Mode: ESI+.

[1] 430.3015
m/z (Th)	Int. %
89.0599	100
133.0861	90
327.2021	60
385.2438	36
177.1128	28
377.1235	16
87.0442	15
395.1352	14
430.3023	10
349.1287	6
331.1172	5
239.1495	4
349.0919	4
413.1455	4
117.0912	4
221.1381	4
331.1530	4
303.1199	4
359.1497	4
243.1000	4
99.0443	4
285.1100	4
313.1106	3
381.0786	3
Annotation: Ion formula probably C19H44NO9+. Estimated probability 0.68. RT 240 s.
Fragment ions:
  m/z 430.3023 C19H44NO9+ precursor
  m/z 385.2438 C17H37O9+ (C2H7N lost)
  m/z 327.2021 C14H31O8+
  m/z 239.1495 C10H23O6+
  m/z 221.1381 C10H21O5+
  m/z 177.1128 C8H17O4+
  m/z 133.0861 C6H13O3+
  m/z 117.0912 C6H13O2+
  m/z 89.0599 C4H9O2+
  m/z 87.0442 C4H7O2+
Structure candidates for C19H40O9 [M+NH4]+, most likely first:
  CC(C)OCCOCCOCCOCCOCCOCCOCCOCCO (0.12)
  CCCOCCOCCOCCOCCOCCOCCOCCOCCO (0.04)
  something else (0.84)

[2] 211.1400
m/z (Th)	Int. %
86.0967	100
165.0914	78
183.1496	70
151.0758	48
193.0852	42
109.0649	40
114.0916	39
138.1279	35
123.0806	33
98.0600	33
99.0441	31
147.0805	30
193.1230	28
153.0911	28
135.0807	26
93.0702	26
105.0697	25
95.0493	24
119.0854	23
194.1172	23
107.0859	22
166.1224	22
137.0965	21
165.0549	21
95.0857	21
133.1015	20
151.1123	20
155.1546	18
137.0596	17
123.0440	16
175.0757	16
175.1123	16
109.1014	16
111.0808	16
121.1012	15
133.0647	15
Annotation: Small ions: 138.1279 C9H16N+, 114.0916 C6H12NO+, 86.0967 C5H12N+. Possible markers: 86.0967 (leucine or isoleucine immonium). RT 243 s.

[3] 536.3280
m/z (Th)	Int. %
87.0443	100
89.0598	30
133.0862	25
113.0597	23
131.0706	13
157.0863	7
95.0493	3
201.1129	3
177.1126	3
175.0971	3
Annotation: Likely formula C22H46O13 ([M+NH4]+, ion C22H50NO13+). Estimated probability 0.84. RT 243 s.
Fragment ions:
  m/z 157.0863 C8H13O3+
  m/z 133.0862 C6H13O3+
  m/z 131.0706 C6H11O3+
  m/z 113.0597 C6H9O2+
  m/z 89.0598 C4H9O2+
  m/z 87.0443 C4H7O2+

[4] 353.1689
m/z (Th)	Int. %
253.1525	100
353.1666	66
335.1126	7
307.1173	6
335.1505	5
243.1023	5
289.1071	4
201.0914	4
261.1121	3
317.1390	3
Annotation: Ion formula probably C15H26N2NaO6+. Estimated probability 0.70. RT 244 s.
Fragment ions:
  m/z 353.1666 C15H26N2NaO6+ precursor
  m/z 253.1525 C11H22N2NaO3+

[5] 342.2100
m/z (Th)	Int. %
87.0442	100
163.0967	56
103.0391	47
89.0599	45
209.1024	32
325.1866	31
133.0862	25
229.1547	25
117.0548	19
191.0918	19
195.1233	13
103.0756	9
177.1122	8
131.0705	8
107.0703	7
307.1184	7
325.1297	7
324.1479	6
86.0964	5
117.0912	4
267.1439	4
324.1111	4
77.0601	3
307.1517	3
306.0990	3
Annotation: Small ions: 133.0862 C6H13O3+, 131.0705 C6H11O3+, 117.0548 C5H9O3+, 107.0703 C4H11O3+, 103.0756 C5H11O2+, 103.0391 C4H7O3+, 89.0599 C4H9O2+, 87.0442 C4H7O2+, 86.0964 C5H12N+. Possible markers: 133.0862 (polyethylene glycol unit), 89.0599 (polyethylene glycol unit). RT 244 s.

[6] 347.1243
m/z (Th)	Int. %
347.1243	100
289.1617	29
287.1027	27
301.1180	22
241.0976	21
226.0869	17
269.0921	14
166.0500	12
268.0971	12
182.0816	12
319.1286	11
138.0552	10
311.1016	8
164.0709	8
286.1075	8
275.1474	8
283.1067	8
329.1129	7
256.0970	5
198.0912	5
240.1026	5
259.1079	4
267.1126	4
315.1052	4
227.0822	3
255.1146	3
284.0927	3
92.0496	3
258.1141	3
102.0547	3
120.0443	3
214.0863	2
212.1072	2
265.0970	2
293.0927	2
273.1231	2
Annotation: Likely formula C17H18N2O6 ([M+H]+, ion C17H19N2O6+). Estimated probability 0.80. RT 246 s.
Fragment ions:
  m/z 347.1243 C17H19N2O6+ precursor
  m/z 329.1129 C17H17N2O5+ (H2O lost)
  m/z 319.1286 C16H19N2O5+ (CO lost)
  m/z 311.1016 C17H15N2O4+ (2 H2O lost)
  m/z 301.1180 C16H17N2O4+ (CH2O2 lost)
  m/z 293.0927 C17H13N2O3+ (3 H2O lost)
  m/z 287.1027 C15H15N2O4+ (C2H4O2 lost)
  m/z 286.1075 C16H16NO4+ (CH3NO2 lost)
  m/z 284.0927 C16H14NO4+ (CH5NO2 lost)
  m/z 273.1231 C15H17N2O3+ (C2H2O3 lost)
  m/z 269.0921 C15H13N2O3+ (C2H6O3 lost)
  m/z 268.0971 C16H14NO3+ (CH5NO3 lost)
  m/z 267.1126 C16H15N2O2+ (CH4O4 lost)
  m/z 265.0970 C16H13N2O2+ (CH6O4 lost)
  m/z 259.1079 C14H15N2O3+ (C3H4O3 lost)
  m/z 256.0970 C15H14NO3+ (C2H5NO3 lost)
  m/z 241.0976 C14H13N2O2+
  m/z 240.1026 C15H14NO2+
  m/z 227.0822 C13H11N2O2+
  m/z 226.0869 C14H12NO2+
  m/z 214.0863 C13H12NO2+
  m/z 212.1072 C14H14NO+
  m/z 198.0912 C13H12NO+
  m/z 182.0816 C9H12NO3+
  m/z 166.0500 C8H8NO3+
  m/z 164.0709 C9H10NO2+
  m/z 138.0552 C7H8NO2+
  m/z 120.0443 C7H6NO+
  m/z 102.0547 C4H8NO2+
  m/z 92.0496 C6H6N+

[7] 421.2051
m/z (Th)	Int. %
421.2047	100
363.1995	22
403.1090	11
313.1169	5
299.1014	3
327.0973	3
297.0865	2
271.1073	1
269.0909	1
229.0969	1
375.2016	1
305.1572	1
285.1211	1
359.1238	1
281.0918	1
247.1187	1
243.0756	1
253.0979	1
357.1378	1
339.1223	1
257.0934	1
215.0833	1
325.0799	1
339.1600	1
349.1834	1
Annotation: Composition C17H34NaO10+; not identified further. This ion alone may not settle the call. RT 246 s.

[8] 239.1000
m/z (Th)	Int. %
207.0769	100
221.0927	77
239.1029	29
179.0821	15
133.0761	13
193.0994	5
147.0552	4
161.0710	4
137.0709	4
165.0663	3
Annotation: Likely formula C11H14N2O4 ([M+H]+, ion C11H15N2O4+). Estimated probability 0.83. RT 249 s.
Fragment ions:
  m/z 239.1029 C11H15N2O4+ precursor
  m/z 221.0927 C11H13N2O3+ (H2O lost)
  m/z 207.0769 C10H11N2O3+ (CH4O lost)
  m/z 179.0821 C9H11N2O2+ (C2H4O2 lost)
  m/z 161.0710 C9H9N2O+ (C2H6O3 lost)
  m/z 147.0552 C8H7N2O+ (C3H8O3 lost)
  m/z 137.0709 C7H9N2O+
  m/z 133.0761 C8H9N2+

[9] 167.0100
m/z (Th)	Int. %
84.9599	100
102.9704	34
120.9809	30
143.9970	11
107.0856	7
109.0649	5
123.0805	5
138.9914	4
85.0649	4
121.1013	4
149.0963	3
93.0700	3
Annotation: Reads as calcium adduct ion (CaC3H8N2O2Na+). Estimated probability 0.86. RT 249 s.

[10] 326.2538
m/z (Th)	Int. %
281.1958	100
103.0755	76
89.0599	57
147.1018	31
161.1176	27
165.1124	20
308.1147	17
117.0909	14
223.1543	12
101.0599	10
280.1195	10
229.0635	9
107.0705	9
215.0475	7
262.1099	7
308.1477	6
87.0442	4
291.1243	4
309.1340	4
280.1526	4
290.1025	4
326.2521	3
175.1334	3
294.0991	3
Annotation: Ion formula probably C15H36NO6+. Estimated probability 0.59. RT 251 s.
Fragment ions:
  m/z 326.2521 C15H36NO6+ precursor
  m/z 281.1958 C13H29O6+ (C2H7N lost)
  m/z 223.1543 C10H23O5+
  m/z 165.1124 C7H17O4+
  m/z 161.1176 C8H17O3+
  m/z 147.1018 C7H15O3+
  m/z 117.0909 C6H13O2+
  m/z 107.0705 C4H11O3+
  m/z 103.0755 C5H11O2+
  m/z 101.0599 C5H9O2+
  m/z 89.0599 C4H9O2+
  m/z 87.0442 C4H7O2+

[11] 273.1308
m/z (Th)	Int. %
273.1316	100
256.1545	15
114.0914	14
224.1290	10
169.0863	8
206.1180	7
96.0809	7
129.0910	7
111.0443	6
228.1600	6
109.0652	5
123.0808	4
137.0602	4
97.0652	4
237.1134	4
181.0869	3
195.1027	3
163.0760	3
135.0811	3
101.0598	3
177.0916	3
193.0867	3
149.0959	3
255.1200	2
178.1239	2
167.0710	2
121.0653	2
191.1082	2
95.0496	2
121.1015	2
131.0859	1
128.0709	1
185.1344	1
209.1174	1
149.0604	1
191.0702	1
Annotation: Ion formula probably C11H22NaO6+. This ion alone may not settle the call. RT 252 s.

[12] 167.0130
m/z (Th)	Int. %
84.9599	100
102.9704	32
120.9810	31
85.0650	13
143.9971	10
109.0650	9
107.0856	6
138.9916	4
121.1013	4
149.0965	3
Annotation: Likely inorganic or metal-containing ion. Estimated probability 0.80. RT 258 s.

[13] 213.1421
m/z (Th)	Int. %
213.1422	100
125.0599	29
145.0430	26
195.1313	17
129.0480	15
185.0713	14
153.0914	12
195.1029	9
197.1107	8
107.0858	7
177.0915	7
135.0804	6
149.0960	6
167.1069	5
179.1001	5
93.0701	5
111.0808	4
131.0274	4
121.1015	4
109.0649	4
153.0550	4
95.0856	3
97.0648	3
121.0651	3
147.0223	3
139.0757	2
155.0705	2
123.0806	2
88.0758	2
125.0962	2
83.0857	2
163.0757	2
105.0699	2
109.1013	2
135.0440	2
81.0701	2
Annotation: Losses from the precursor: H2O to 195.1313. Small ions: 121.1015 C9H13+, 109.1013 C8H13+, 107.0858 C8H11+, 95.0856 C7H11+, 93.0701 C7H9+, 83.0857 C6H11+, 81.0701 C6H9+. RT 261 s.

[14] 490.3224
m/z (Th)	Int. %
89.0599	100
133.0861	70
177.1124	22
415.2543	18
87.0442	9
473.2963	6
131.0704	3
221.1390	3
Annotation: [M+NH4]+ of C21H44O11, probably COCCOCCOCCOCCOCCOCCOCCOCCOCCOCCO. Estimated probability 0.72. RT 265 s.
Fragment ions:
  m/z 473.2963 C21H45O11+ (NH3 lost)
  m/z 415.2543 C18H39O10+ (C3H9NO lost)
  m/z 177.1124 C8H17O4+
  m/z 133.0861 C6H13O3+
  m/z 89.0599 C4H9O2+
  m/z 87.0442 C4H7O2+
Structure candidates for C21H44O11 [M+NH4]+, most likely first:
  COCCOCCOCCOCCOCCOCCOCCOCCOCCOCCO (0.72)
  something else (0.28)

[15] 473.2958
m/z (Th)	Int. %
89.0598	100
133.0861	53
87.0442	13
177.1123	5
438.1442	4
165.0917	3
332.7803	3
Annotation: Likely formula C21H44O11 ([M+H]+, ion C21H45O11+). Estimated probability 0.81. RT 266 s.
Fragment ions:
  m/z 177.1123 C8H17O4+
  m/z 133.0861 C6H13O3+
  m/z 89.0598 C4H9O2+
  m/z 87.0442 C4H7O2+
Structure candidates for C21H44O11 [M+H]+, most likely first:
  COCCOCCOCCOCCOCCOCCOCCOCCOCCOCCO (0.30)
  CC(O)COCCOCCOCCOCCOCCOCCOCCOCCOCCO (0.09)
  OCCCOCCOCCOCCOCCOCCOCCOCCOCCOCCO (in silico) (0.06)
  something else (0.55)

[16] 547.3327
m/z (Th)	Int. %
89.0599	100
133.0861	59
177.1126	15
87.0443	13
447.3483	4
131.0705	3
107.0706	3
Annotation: [M+H]+ of C24H50O13, probably dodecaethylene glycol, OCCOCCOCCOCCOCCOCCOCCOCCOCCOCCOCCOCCO. Likely class: Organooxygen compounds. Estimated probability 0.84. RT 266 s.
Fragment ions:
  m/z 177.1126 C8H17O4+
  m/z 133.0861 C6H13O3+
  m/z 89.0599 C4H9O2+
  m/z 87.0443 C4H7O2+
Structure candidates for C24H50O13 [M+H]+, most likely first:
  dodecaethylene glycol, OCCOCCOCCOCCOCCOCCOCCOCCOCCOCCOCCOCCO (0.84)
  something else (0.16)

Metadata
Species: Pseudo-nitzschia delicatissima
Instrument: Q-Exactive
Study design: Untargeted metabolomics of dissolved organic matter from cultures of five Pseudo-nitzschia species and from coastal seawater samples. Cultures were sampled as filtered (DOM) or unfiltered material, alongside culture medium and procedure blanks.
Sample: extract: filtered (DOM); material: culture dissolved organic matter
Data set: Pseudonitzschia Metabolomes
MassIVE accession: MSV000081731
